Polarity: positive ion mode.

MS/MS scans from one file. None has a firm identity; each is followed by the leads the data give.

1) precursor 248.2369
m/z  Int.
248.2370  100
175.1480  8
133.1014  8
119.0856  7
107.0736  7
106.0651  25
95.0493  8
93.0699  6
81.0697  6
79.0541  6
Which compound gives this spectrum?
Fragments: 175.1480 C13H19+, 133.1014 C10H13+, 106.0651 C7H8N+. Ion formula probably C17H30N+. Confidence 0.86.

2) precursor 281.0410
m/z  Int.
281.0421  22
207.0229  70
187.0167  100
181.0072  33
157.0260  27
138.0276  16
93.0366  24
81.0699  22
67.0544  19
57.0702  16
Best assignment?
Fragments with one fitting formula: 81.0699 C6H9+, 67.0544 C5H7+, 57.0702 C4H9+.

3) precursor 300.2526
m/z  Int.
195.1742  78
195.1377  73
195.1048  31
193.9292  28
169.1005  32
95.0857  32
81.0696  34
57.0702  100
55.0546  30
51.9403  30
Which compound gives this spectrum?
Fragments: 195.1742 C13H23O+, 57.0702 C4H9+. Ion formula probably C17H34NO3+. Confidence 0.87.

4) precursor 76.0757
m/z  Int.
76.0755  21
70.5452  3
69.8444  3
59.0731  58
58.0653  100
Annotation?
Precursor loses H2O to 58.0653. [M+H]+ of C3H9NO, probably Trimethylamine N-oxide, C[N+](C)(C)[O-]. Likely class: Organonitrogen compounds. Confidence 0.90.
Possible structures for C3H9NO [M+H]+ (probability): 0.90 Trimethylamine N-oxide, C[N+](C)(C)[O-]; 0.10 none of these

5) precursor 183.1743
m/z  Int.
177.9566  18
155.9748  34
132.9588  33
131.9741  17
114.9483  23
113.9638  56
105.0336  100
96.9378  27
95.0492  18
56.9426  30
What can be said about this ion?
C12H23O+; most likely C12H22O as [M+H]+. No structure assigned. Some main peaks are unassigned, so the spectrum may be mixed.

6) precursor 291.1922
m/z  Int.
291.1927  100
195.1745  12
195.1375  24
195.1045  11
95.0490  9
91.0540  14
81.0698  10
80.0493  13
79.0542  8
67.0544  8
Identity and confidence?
Fragments with one fitting formula: 95.0490 C6H7O+, 91.0540 C7H7+, 81.0698 C6H9+, 80.0493 C5H6N+, 79.0542 C6H7+, 67.0544 C5H7+. Possible markers: 91.0540 (benzyl or tropylium).

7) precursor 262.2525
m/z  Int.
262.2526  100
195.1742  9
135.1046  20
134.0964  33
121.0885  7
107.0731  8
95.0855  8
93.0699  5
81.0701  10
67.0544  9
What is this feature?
C18H32N+; most likely C18H31N as [M+H]+. No structure assigned. Confidence 0.75.

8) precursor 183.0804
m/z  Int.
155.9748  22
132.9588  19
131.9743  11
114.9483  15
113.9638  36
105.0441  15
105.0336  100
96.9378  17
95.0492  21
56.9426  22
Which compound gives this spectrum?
Precursor loses C6H6 to 105.0336. [M+H]+ of C13H10O, probably Benzophenone, O=C(c1ccccc1)c1ccccc1. Some main peaks are unassigned, so the spectrum may be mixed.
